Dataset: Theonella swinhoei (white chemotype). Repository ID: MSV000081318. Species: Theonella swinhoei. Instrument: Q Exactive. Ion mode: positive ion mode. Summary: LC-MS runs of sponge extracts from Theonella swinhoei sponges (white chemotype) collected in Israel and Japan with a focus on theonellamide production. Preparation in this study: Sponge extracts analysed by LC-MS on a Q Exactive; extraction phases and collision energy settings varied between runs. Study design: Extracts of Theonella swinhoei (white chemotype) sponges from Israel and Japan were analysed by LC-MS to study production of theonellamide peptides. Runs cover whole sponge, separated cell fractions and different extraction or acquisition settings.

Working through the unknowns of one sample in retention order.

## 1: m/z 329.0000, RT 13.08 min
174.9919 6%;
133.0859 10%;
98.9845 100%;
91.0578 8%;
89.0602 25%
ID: By mass alone: 89.0602 C4H9O2+. No formula scored well. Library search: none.

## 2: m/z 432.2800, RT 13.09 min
295.1476 8%;
294.1443 21%;
277.1155 9%;
276.1334 8%;
211.1078 9%;
194.0812 17% = C10H12NO3+;
177.1115 7%;
137.0234 16% = C7H5O3+;
133.0859 53% = C6H13O3+;
89.0602 100% = C4H9O2+
ID: Best ion formula, uncertain: C18H42NO10+.

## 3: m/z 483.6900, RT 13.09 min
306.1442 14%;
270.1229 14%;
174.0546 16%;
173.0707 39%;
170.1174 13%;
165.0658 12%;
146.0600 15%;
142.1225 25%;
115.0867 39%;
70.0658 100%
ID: By mass alone: 115.0867 C5H11N2O+, 70.0658 C4H8N+. No formula scored well. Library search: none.

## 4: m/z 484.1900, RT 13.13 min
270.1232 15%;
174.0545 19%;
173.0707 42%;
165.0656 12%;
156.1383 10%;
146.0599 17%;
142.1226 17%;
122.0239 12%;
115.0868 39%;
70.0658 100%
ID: By mass alone: 115.0868 C5H11N2O+, 70.0658 C4H8N+. No formula scored well. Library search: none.

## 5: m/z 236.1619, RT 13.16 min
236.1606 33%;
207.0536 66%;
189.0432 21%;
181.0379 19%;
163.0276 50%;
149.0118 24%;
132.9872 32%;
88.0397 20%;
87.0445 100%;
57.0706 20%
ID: By mass alone: 88.0397 C3H6NO2+, 87.0445 C4H7O2+. No formula scored well. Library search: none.

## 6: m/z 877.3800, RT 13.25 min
511.2661 11%;
444.1884 7%;
373.1494 14%;
284.1391 13% = C14H16N6O+•;
173.0710 12% = C10H9N2O+;
156.1019 9% = C8H14NO2+;
155.1176 8% = C8H15N2O+;
128.1071 17% = C7H14NO+;
100.1124 100% = C6H14N+;
84.0813 24% = C5H10N+
ID: Best ion formula, uncertain: C40H62BrN8O9+.
Possible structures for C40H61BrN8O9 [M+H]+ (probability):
- CC(C)CC(NC(=O)NC1CCCCNC(=O)C(Cc2c(Br)[nH]c3ccc(O)cc23)NC(=O)C(CC(C)C)N(C)C(=O)C(CC(C)C)NC(=O)C(C)NC1=O)C(=O)O, p=0.39
- CCC(C)C(NC(=O)NC1CCCCNC(=O)C(Cc2c(Br)[nH]c3ccc(O)cc23)NC(=O)C(C(C)CC)N(C)C(=O)C(C(C)CC)NC(=O)C(C)NC1=O)C(=O)O, p=0.05
- none of these, p=0.56

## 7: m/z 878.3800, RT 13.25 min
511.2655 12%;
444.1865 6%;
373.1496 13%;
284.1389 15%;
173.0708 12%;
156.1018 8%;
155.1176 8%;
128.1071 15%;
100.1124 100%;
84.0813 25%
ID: By mass alone: 128.1071 C7H14NO+, 100.1124 C6H14N+, 84.0813 C5H10N+. No formula scored well. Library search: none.

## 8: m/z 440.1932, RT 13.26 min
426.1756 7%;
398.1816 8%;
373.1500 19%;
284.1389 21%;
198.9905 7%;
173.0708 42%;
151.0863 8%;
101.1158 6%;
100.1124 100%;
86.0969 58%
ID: By mass alone: 100.1124 C6H14N+, 86.0969 C5H12N+. No formula scored well. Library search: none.

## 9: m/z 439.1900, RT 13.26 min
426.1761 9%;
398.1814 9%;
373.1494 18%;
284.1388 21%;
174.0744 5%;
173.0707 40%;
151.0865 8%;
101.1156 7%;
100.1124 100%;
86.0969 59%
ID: By mass alone: 100.1124 C6H14N+, 86.0969 C5H12N+. No formula scored well. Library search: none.

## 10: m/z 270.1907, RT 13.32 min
239.1485 11%;
212.1282 4%;
177.1120 6% = C8H17O4+ (C3H11NO2 lost);
133.0859 52% = C6H13O3+;
107.0706 5% = C4H11O3+;
90.0636 5%;
89.0602 100% = C4H9O2+;
69.0705 5% = C5H9+;
57.0707 5% = C4H9+
ID: Tentatively 2,5,8,11,14-Pentaoxahexadecan-16-ol, COCCOCCOCCOCCOCCO or a related isomer (C11H24O6, [M+NH4]+).
Possible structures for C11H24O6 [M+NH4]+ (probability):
- 2,5,8,11,14-Pentaoxahexadecan-16-ol, COCCOCCOCCOCCOCCO, p=0.30
- none of these, p=0.70

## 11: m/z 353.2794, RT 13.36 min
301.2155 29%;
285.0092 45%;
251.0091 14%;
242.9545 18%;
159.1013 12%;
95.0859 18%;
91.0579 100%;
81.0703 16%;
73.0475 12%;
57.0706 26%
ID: By mass alone: 95.0859 C7H11+, 81.0703 C6H9+, 57.0706 C4H9+. No formula scored well. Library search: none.

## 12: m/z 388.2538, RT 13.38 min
177.1122 4% = C8H17O4+;
133.0860 37% = C6H13O3+;
116.0709 7%;
115.0868 46%;
90.0635 4%;
89.0602 100% = C4H9O2+;
87.0445 5% = C4H7O2+;
70.0658 16%
ID: Likely Octaethylene glycol, OCCOCCOCCOCCOCCOCCOCCOCCO or a close isomer (C16H34O9, [M+NH4]+). Likely class: Organooxygen compounds.
Possible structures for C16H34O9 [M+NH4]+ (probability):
- Octaethylene glycol, OCCOCCOCCOCCOCCOCCOCCOCCO, p=0.43
- none of these, p=0.57

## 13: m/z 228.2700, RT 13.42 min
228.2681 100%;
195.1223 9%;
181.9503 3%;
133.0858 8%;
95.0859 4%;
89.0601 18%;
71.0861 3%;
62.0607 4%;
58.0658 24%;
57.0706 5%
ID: By mass alone: 71.0861 C5H11+, 58.0658 C3H8N+, 57.0706 C4H9+. No formula scored well. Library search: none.

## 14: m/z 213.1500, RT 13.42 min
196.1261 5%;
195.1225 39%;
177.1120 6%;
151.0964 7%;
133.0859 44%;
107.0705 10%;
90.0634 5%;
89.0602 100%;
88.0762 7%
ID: By mass alone: 107.0705 C4H11O3+, 89.0602 C4H9O2+. No formula scored well. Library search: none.

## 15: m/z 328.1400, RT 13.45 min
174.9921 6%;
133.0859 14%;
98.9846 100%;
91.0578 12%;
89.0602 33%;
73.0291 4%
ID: By mass alone: 133.0859 C6H13O3+, 89.0602 C4H9O2+. No formula scored well. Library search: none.

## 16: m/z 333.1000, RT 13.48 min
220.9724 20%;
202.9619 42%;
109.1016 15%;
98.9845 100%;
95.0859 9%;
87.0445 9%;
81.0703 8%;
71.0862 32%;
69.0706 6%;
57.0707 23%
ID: By mass alone: 109.1016 C8H13+, 95.0859 C7H11+, 87.0445 C4H7O2+, 81.0703 C6H9+, 71.0862 C5H11+, 69.0706 C5H9+. No formula scored well. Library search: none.

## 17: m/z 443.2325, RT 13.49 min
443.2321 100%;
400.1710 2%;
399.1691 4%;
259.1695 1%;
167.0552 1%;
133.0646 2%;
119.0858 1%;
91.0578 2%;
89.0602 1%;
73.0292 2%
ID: Best ion formula, uncertain: C28H31N2O3+.

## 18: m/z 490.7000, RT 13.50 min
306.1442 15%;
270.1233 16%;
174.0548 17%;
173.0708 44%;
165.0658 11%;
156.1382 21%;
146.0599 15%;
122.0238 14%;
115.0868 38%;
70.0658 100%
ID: By mass alone: 115.0868 C5H11N2O+, 70.0658 C4H8N+. No formula scored well. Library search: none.

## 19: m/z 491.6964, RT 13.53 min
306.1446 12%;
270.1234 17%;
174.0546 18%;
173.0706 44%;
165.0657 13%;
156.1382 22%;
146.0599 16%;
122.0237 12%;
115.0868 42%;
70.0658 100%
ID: By mass alone: 122.0237 C6H4NO2+, 115.0868 C5H11N2O+, 70.0658 C4H8N+. No formula scored well. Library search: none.

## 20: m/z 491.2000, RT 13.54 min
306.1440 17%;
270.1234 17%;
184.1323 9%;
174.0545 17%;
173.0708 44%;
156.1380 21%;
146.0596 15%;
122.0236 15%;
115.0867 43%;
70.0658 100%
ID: By mass alone: 115.0867 C5H11N2O+, 70.0658 C4H8N+. No formula scored well. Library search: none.

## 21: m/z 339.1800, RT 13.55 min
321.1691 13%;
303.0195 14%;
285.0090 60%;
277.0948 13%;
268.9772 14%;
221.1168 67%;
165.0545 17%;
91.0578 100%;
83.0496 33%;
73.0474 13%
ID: Best ion formula, uncertain: C18H27O6+. Much of the strong signal is not assigned to this ion.

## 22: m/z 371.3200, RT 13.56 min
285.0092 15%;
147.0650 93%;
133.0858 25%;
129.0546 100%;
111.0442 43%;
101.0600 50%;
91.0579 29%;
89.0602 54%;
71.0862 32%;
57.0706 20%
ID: By mass alone: 129.0546 C6H9O3+, 111.0442 C6H7O2+, 101.0600 C5H9O2+, 89.0602 C4H9O2+, 71.0862 C5H11+, 57.0706 C4H9+. No formula scored well. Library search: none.

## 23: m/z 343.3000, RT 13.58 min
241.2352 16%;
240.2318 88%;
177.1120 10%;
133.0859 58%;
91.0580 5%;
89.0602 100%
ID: By mass alone: 133.0859 C6H13O3+, 89.0602 C4H9O2+. No formula scored well. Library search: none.

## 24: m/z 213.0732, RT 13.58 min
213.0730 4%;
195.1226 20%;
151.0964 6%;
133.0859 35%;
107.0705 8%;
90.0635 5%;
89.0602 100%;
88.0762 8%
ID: By mass alone: 133.0859 C6H13O3+, 107.0705 C4H11O3+, 89.0602 C4H9O2+. Ranked ion formulas (unconfirmed): C8H14NaO5+ (50% of fragment height). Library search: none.

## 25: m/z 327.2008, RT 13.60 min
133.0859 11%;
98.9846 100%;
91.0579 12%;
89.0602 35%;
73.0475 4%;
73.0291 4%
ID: The ion is C14H31O8+. Much of the strong signal is not assigned to this ion.

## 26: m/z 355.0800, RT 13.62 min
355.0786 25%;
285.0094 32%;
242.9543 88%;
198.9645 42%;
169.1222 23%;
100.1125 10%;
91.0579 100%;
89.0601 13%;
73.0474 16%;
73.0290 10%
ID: By mass alone: 100.1125 C6H14N+, 89.0601 C4H9O2+, 73.0290 C3H5O2+. No formula scored well. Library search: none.

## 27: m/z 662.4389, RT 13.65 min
208.1694 21% = C13H22NO+;
147.1165 22% = C11H15+;
109.1014 21% = C8H13+;
97.1017 23% = C7H13+;
95.0860 100% = C7H11+;
85.0653 24% = C5H9O+;
83.0861 29% = C6H11+;
81.0704 84% = C6H9+;
69.0706 31% = C5H9+;
67.0550 38% = C5H7+
ID: Ion C34H65NO9P+, likely [M+H]+ of C34H64NO9P; structure open.

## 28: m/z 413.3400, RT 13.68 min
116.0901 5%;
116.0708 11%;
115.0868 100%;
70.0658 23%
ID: By mass alone: 116.0708 C5H10NO2+, 115.0868 C5H11N2O+, 70.0658 C4H8N+. No formula scored well. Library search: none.

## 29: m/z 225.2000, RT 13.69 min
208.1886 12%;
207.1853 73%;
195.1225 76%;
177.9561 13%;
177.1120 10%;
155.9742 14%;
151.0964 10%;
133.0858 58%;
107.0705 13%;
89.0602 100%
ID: No formula scored well. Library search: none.

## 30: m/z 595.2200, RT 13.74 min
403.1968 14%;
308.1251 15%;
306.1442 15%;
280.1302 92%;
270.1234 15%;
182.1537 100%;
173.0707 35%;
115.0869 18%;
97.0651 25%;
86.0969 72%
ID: By mass alone: 115.0869 C5H11N2O+, 97.0651 C6H9O+, 86.0969 C5H12N+. No formula scored well. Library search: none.
